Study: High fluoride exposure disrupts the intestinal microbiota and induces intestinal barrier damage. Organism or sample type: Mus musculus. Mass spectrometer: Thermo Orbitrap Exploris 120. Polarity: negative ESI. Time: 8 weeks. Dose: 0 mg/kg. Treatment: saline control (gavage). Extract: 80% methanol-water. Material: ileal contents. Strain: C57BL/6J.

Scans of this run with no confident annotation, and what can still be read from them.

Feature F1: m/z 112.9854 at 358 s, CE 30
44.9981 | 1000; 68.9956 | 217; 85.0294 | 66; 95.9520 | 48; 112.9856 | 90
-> Composition C2F3O2-; not identified further. Much of the strong signal is not assigned to this ion.

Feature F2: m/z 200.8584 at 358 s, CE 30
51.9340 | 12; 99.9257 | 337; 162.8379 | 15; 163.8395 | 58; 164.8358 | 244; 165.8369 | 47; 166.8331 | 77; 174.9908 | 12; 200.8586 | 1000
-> Likely inorganic or metal-containing ion.

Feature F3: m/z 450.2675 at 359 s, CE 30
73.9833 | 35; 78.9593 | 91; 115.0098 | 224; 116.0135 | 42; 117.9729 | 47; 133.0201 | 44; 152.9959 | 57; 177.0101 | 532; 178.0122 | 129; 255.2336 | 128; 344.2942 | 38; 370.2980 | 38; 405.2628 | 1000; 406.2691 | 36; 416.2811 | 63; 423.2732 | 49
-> Best ion formula, uncertain: C25H40NO4S-. A better scan would help confirm this. Much of the strong signal is not assigned to this ion.

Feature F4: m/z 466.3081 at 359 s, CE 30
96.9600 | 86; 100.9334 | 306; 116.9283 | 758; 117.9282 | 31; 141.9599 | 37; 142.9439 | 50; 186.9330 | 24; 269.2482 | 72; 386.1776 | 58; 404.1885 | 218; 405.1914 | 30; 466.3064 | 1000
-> Best ion formula, uncertain: C27H45O4S-. The selected precursor is its M+1 isotope peak. The spectrum may be mixed.

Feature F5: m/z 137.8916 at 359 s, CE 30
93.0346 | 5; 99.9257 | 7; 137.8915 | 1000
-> Likely inorganic or metal-containing ion. A better scan would help confirm this.

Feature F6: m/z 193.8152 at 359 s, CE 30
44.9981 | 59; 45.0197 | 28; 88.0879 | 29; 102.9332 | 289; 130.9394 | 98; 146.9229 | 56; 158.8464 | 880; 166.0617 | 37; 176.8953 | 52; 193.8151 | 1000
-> Likely inorganic or metal-containing ion.

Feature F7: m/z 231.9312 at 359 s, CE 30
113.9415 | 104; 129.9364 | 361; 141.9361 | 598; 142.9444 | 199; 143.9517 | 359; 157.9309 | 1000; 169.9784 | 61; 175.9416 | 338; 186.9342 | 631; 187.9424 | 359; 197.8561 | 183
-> Likely inorganic or metal-containing ion.

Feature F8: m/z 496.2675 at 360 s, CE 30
74.0246 | 42 "C2H4NO2-"; 78.9589 | 118 "O3P-"; 152.9956 | 1000 "C3H6O5P-"; 171.0072 | 47; 384.2552 | 54; 409.2350 | 503 "C19H38O7P-"
-> Probably LPS 16:0, C22H44NO9P, as [M-H]-.

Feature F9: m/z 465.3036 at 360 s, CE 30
96.9599 | 76 "HO4S-"; 100.9334 | 7; 116.9283 | 17; 404.1869 | 6; 465.3027 | 1000 "C27H45O4S- precursor"
-> [M-H]- of C27H46O4S; a weak lead is cholesterol sulfate, CC(C)CCCC(C)C1CCC2C3CC=C4CC(OS(=O)(=O)O)CCC4(C)C3CCC12C or something close to it. Likely class: Steroids and steroid derivatives.
Possible structures for C27H46O4S [M-H]- (probability): cholesterol sulfate, CC(C)CCCC(C)C1CCC2C3CC=C4CC(OS(=O)(=O)O)CCC4(C)C3CCC12C: 0.40; CC(CCC(C)(C)C)C1CCC2C3CC=C4CC(OS(=O)(=O)O)CCC4(C)C3CCC12C: 0.10; CC(C)CCCC(C)C1CC2C3CC=C4CC(OS(=O)(=O)O)CCC4(C)C3CCC2(C)C1: 0.07; CC(C)CCCC(C)C1CCC2C3CC=C4CCCC(OS(=O)(=O)O)C4(C)C3CCC12C: 0.05; CC(C)CCCC(C)C1CCC2C3CC=C4C(OS(=O)(=O)O)CCCC4(C)C3CCC12C: 0.05; something else: 0.33

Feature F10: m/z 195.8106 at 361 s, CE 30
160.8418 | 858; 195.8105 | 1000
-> Likely inorganic or metal-containing ion. A better scan would help confirm this.

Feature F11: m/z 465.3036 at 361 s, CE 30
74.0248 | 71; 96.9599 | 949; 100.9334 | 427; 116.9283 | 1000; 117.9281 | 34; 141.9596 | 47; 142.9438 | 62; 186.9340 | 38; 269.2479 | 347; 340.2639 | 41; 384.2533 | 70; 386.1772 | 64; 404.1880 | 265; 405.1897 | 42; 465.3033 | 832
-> Composition C27H45O4S-; not identified further.

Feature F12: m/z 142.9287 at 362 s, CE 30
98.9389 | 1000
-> Likely inorganic or metal-containing ion.

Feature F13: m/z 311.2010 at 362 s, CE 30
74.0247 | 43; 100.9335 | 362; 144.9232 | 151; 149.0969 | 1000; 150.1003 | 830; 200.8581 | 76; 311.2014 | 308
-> C21H27O2-; most likely C21H28O2 as [M-H]-. No structure assigned. Much of the strong signal is not assigned to this ion.

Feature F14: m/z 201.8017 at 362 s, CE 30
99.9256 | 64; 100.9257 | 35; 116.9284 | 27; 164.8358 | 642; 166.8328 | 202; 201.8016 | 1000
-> Likely inorganic or metal-containing ion.

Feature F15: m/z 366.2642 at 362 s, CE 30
60.9931 | 52 "CHO3-"; 74.0246 | 405 "C2H4NO2-"; 104.0352 | 243 "C3H6NO3-"; 261.2215 | 61 "C18H29O-"; 292.2627 | 185; 304.2641 | 404 "C20H34NO-"; 318.2435 | 377 "C20H32NO2-"; 336.2534 | 1000 "C20H34NO3-"; 360.7965 | 36; 366.2632 | 430 "C21H36NO4- precursor"
-> A weak lead: FA 18:2 amide of serine, C21H37NO4, [M-H]-.

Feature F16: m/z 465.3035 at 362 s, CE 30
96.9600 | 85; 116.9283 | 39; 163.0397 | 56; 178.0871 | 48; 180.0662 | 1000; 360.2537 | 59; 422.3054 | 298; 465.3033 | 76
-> Composition C27H45O4S-; not identified further. A better scan would help confirm this. Much of the strong signal is not assigned to this ion.

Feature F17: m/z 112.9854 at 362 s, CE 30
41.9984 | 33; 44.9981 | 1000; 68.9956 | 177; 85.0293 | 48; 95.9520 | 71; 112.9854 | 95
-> Best ion formula, uncertain: C2F3O2-. Much of the strong signal is not assigned to this ion.

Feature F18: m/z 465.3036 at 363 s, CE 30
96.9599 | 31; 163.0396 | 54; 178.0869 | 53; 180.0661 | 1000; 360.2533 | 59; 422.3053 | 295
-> Best ion formula, uncertain: C27H45O4S-. A better scan would help confirm this. Much of the strong signal is not assigned to this ion.

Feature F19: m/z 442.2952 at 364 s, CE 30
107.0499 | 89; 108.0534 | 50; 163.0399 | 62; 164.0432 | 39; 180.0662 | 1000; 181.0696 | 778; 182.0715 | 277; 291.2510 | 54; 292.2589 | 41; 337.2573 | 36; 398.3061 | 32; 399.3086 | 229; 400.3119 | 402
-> A weak lead: FA 18:2 amide of tyrosine, C27H41NO4, [M-H]-. Much of the strong signal is not assigned to this ion.
